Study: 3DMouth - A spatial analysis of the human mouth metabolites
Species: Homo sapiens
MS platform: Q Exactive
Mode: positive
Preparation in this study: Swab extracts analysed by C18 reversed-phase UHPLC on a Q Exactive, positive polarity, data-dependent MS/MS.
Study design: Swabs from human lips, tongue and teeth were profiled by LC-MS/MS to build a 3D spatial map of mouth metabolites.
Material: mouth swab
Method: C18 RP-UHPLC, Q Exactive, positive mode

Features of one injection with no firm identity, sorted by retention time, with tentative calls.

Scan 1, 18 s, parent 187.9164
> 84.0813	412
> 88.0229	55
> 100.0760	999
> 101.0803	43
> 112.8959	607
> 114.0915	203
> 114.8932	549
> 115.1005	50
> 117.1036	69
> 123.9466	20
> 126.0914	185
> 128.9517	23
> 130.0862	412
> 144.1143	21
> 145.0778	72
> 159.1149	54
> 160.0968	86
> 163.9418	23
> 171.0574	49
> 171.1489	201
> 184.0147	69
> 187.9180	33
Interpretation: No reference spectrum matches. No confident formula.

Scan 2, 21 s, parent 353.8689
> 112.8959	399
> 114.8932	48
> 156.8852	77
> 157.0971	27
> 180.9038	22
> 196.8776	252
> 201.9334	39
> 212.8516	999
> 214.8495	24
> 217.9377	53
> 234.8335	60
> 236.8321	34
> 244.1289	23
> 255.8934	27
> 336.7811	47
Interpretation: Reads as inorganic or metal-containing ion.

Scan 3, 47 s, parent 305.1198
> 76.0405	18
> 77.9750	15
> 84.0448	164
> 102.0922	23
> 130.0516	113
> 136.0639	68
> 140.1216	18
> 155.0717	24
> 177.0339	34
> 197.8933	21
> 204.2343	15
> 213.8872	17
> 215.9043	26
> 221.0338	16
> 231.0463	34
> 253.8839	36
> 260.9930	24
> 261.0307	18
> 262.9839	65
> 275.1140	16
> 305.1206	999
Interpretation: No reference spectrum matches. No confident formula. By mass alone: 102.0922 C5H12NO+, 84.0448 C4H6NO+. Commonly read as 84.0448 (glutamate or glutamine fragment), though other structures fit.

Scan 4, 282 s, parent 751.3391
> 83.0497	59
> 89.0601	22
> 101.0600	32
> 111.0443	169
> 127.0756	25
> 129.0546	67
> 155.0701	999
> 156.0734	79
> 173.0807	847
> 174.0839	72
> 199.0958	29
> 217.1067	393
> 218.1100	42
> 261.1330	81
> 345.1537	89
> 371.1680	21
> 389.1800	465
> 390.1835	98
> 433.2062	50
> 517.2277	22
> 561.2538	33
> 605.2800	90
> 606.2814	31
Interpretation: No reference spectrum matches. No confident formula. By mass alone: 111.0443 C6H7O2+, 83.0497 C5H7O+.

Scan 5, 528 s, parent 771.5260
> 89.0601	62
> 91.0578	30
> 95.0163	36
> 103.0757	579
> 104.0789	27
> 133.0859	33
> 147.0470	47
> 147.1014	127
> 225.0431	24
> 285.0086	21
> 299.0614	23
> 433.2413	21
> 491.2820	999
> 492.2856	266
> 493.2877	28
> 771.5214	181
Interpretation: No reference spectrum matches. No confident formula. By mass alone: 103.0757 C5H11O2+, 89.0601 C4H9O2+.

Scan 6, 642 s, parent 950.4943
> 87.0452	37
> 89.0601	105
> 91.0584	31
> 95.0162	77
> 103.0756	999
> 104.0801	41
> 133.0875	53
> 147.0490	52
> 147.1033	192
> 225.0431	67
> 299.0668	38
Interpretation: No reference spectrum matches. No confident formula. By mass alone: 103.0756 C5H11O2+, 89.0601 C4H9O2+.

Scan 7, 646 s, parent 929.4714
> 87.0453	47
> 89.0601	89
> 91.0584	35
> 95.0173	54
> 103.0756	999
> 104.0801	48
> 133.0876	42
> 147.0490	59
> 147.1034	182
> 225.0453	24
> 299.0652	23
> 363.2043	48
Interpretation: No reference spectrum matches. No confident formula. By mass alone: 103.0756 C5H11O2+, 89.0601 C4H9O2+.

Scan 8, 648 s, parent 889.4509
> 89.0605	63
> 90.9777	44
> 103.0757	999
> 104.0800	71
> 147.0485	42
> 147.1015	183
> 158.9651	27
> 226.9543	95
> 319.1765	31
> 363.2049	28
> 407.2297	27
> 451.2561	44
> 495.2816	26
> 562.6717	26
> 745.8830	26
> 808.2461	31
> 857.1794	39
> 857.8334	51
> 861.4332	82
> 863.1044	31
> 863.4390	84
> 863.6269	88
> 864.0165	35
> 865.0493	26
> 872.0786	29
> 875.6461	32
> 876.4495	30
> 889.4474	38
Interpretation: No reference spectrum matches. No confident formula. By mass alone: 103.0757 C5H11O2+, 89.0605 C4H9O2+.
